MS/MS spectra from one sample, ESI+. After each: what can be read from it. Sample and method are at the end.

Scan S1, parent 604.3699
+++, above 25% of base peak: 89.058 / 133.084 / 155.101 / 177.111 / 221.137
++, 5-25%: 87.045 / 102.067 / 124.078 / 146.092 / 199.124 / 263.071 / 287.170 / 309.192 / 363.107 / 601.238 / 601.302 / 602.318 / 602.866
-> Composition C30H54NO11+; not identified further. This scan alone may not settle the call. Much of the strong signal is not assigned to this ion. RT 3.5 min.

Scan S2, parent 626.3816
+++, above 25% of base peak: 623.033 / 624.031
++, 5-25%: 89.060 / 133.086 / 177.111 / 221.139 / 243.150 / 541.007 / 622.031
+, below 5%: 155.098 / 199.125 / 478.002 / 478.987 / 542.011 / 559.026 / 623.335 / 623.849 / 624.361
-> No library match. No formula scored well. Fragments with one fitting formula: 133.086 C6H13O3+, 89.060 C4H9O2+. RT 3.5 min.

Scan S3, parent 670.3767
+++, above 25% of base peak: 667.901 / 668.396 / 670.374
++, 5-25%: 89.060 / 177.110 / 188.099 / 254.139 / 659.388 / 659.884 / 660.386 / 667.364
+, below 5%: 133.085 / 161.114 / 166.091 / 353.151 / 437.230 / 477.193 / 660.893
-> Best ion formula, uncertain: C32H57NNaO12+. Another ion of the same compound would help confirm this. RT 3.5 min.

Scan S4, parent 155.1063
+++, above 25% of base peak: 95.085 [C7H11+ loss of C2H4O2] / 155.107 [precursor]
++, 5-25%: 85.028 [C4H5O2+ loss of C5H10] / 93.072 / 95.048 [C6H7O+ loss of C3H8O] / 99.043 / 99.078 / 101.058 / 109.100 [C8H13+ loss of CH2O2] / 113.961 / 119.087 / 137.095 [C9H13O+ loss of H2O]
+, below 5%: 97.028 [C5H5O2+ loss of C4H10] / 97.100 / 102.951 / 112.967 / 113.068 / 124.046
-> Ion C9H15O2+, likely [M+H]+ of C9H14O2; structure open. This scan alone may not settle the call. RT 3.5 min.
Ranked candidates for C9H14O2 [M+H]+: 13% 5-pent-1-enyloxolan-2-one, CCCC=CC1CCC(=O)O1 | 4% 5-(3-methylbut-1-enyl)oxolan-2-one, CC(C)C=CC1CCC(=O)O1 | 83% something else

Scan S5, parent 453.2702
+++, above 25% of base peak: 215.127 [C11H19O4+] / 435.258 [C21H39O9+ loss of H2O]
++, 5-25%: 89.059 [C4H9O2+] / 125.094 / 133.085 [C6H13O3+] / 177.112 [C8H17O4+] / 216.133 / 259.155 / 303.183 / 436.263 / 451.266
+, below 5%: 97.099 / 197.115 / 217.128 / 283.174 / 347.209 / 391.230 / 437.260
-> Ion C21H41O10+, likely [M+H]+ of C21H40O10; structure open. This scan alone may not settle the call. RT 3.6 min.
Ranked candidates for C21H40O10 [M+H]+: 15% O=C(O)CCCCCCCC(=O)OCCOCCOCCOCCOCCOCCO (in silico) | 85% something else

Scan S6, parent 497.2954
+++, above 25% of base peak: 215.127 [C11H19O4+] / 479.284 [C23H43O10+ loss of H2O]
++, 5-25%: 89.060 [C4H9O2+] / 133.085 [C6H13O3+] / 166.087 / 177.109 / 216.131 / 259.152 / 303.181 [C15H27O6+] / 347.208 / 391.235 / 480.282 / 497.298 [precursor]
+, below 5%: 80.052 / 188.106 / 197.118 / 221.138 [C10H21O5+] / 435.260
-> Best ion formula, uncertain: C23H45O11+. This scan alone may not settle the call. RT 3.6 min.
Ranked candidates for C23H44O11 [M+H]+: 13% C#CCOCCOCCOCCOCCOCCOCCOCCOCCOCCOCCO | 87% something else

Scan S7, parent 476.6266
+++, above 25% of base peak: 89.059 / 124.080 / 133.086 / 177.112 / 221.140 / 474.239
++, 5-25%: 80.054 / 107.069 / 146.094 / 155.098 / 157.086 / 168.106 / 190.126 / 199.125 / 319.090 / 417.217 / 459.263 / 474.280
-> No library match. No formula scored well. Fragments with one fitting formula: 157.086 C8H13O3+, 133.086 C6H13O3+, 107.069 C4H11O3+. RT 3.6 min.

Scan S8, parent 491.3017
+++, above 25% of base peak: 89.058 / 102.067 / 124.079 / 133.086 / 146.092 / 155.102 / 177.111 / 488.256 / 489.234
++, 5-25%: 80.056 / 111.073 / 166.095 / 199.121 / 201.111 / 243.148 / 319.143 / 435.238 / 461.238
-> Best ion formula, uncertain: C28H43O7+. This scan alone may not settle the call. Much of the strong signal is not assigned to this ion. RT 3.6 min.

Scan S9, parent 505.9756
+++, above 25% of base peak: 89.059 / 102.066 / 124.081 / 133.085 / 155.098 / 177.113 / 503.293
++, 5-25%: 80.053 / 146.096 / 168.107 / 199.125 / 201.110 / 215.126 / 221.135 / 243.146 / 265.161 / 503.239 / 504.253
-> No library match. No formula scored well. Fragments with one fitting formula: 146.096 C10H12N+, 102.066 C3H8N3O+. RT 3.7 min.

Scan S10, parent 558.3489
+++, above 25% of base peak: 215.127 [C11H19O4+] / 523.312 / 558.349 [precursor]
++, 5-25%: 89.057 / 133.086 [C6H13O3+] / 177.113 / 216.131 / 259.154 [C13H23O5+] / 303.182 [C18H25NO3+•] / 524.316 / 541.319 [C25H49O12+ loss of NH3] / 542.322
+, below 5%: 125.095 [C8H13O+] / 171.100 [C9H15O3+] / 197.120 / 249.129 / 347.212 / 459.293 [C24H43O8+ loss of CH9NO4]
-> Best ion formula, uncertain: C25H52NO12+. Another ion of the same compound would help confirm this. RT 3.7 min.

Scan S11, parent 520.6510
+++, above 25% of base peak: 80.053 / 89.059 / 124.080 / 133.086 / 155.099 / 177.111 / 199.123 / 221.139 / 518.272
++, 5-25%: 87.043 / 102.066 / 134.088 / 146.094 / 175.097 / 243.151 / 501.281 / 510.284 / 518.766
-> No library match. No formula scored well. Fragments with one fitting formula: 133.086 C6H13O3+, 89.059 C4H9O2+. RT 3.7 min.

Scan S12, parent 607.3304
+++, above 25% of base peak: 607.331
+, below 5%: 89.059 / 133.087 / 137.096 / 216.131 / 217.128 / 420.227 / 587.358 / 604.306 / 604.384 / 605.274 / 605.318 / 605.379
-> Best ion formula, uncertain: C27H52NaO13+. Another ion of the same compound would help confirm this. RT 3.7 min.

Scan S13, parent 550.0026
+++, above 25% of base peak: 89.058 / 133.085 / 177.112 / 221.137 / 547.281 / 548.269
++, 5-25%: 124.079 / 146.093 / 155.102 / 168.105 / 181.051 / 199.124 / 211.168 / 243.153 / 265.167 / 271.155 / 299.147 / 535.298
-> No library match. No formula scored well. Fragments with one fitting formula: 133.085 C6H13O3+. RT 3.7 min.

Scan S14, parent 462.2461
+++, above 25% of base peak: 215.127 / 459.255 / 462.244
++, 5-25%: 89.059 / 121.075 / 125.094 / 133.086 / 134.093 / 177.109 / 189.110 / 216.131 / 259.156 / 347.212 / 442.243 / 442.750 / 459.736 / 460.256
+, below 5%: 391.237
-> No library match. No formula scored well. Fragments with one fitting formula: 133.086 C6H13O3+, 89.059 C4H9O2+. RT 3.8 min.

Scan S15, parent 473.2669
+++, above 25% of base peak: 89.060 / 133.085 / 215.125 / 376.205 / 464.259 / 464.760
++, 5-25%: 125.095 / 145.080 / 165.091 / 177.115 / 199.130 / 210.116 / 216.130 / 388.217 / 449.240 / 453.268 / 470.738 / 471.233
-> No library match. No formula scored well. Fragments with one fitting formula: 165.091 C10H13O2+, 89.060 C4H9O2+. RT 3.8 min.

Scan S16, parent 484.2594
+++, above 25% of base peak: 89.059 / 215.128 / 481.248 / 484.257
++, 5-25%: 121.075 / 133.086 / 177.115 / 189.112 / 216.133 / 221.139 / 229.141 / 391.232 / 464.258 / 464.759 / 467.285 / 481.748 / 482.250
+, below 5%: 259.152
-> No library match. No formula scored well. Fragments with one fitting formula: 133.086 C6H13O3+, 121.075 C7H9N2+. RT 3.8 min.

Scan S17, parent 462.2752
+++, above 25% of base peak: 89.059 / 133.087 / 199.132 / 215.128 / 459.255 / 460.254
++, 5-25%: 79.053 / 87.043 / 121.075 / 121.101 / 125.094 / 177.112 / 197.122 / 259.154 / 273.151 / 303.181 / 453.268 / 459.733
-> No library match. No formula scored well. Fragments with one fitting formula: 121.101 C9H13+, 121.075 C7H9N2+, 89.059 C4H9O2+, 87.043 C4H7O2+, 79.053 C6H7+. RT 3.8 min.

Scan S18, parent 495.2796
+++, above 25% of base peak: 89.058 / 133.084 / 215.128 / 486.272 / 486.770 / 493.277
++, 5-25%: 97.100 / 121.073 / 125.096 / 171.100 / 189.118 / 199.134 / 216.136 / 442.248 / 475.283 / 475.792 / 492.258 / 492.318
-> Best ion formula, uncertain: C23H43O11+. This scan alone may not settle the call. Much of the strong signal is not assigned to this ion. RT 3.9 min.

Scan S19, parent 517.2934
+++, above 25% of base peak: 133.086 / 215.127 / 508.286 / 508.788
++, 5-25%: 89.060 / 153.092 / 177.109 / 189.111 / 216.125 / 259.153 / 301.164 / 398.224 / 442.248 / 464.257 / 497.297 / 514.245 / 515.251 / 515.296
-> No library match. No formula scored well. Fragments with one fitting formula: 133.086 C6H13O3+, 89.060 C4H9O2+. RT 3.9 min.

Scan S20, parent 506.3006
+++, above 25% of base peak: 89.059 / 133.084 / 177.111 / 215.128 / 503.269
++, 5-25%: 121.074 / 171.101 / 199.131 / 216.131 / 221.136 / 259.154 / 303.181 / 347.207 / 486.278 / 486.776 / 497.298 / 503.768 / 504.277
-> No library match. No formula scored well. Fragments with one fitting formula: 171.101 C9H15O3+, 89.059 C4H9O2+. RT 3.9 min.

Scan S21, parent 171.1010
+++, above 25% of base peak: 99.044 [C5H7O2+ loss of C4H8O] / 107.082 / 111.043 [C6H7O2+ loss of C3H8O] / 125.096 [C8H13O+ loss of CH2O2] / 171.101 [precursor]
++, 5-25%: 79.055 / 83.048 / 85.062 / 93.067 / 97.099 / 101.023 [C4H5O3+ loss of C5H10] / 111.079 / 116.039 / 135.077 / 153.091 [C9H13O2+ loss of H2O]
+, below 5%: 109.063 / 128.985 / 140.944
-> Ion C9H15O3+, likely [M+H]+ of C9H14O3; structure open. This scan alone may not settle the call. RT 3.9 min.
Ranked candidates for C9H14O3 [M+H]+: 10% 4-methoxy-2-propyl-2,3-dihydropyran-6-one, CCCC1CC(OC)=CC(=O)O1 | 90% something else

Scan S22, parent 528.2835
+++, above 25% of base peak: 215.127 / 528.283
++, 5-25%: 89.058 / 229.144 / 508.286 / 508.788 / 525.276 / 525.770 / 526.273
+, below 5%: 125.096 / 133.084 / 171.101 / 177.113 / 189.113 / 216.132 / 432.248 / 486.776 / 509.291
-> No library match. No formula scored well. Fragments with one fitting formula: 171.101 C9H15O3+, 125.096 C8H13O+. RT 3.9 min.

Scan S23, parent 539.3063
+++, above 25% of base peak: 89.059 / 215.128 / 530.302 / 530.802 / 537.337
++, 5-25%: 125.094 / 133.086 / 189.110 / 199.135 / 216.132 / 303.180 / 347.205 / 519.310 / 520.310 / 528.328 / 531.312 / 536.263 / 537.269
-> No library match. No formula scored well. Fragments with one fitting formula: 133.086 C6H13O3+, 89.059 C4H9O2+. RT 3.9 min.

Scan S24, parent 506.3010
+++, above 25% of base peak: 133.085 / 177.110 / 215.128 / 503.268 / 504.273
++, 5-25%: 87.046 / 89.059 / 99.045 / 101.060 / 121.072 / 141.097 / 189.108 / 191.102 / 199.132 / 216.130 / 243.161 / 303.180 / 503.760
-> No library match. No formula scored well. Fragments with one fitting formula: 101.060 C5H9O2+, 89.059 C4H9O2+. RT 3.9 min.

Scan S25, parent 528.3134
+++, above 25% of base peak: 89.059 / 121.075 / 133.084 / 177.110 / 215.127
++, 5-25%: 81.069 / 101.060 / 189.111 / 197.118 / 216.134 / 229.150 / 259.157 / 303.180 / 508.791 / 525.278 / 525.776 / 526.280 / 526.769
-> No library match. No formula scored well. Fragments with one fitting formula: 101.060 C5H9O2+, 89.059 C4H9O2+. RT 3.9 min.
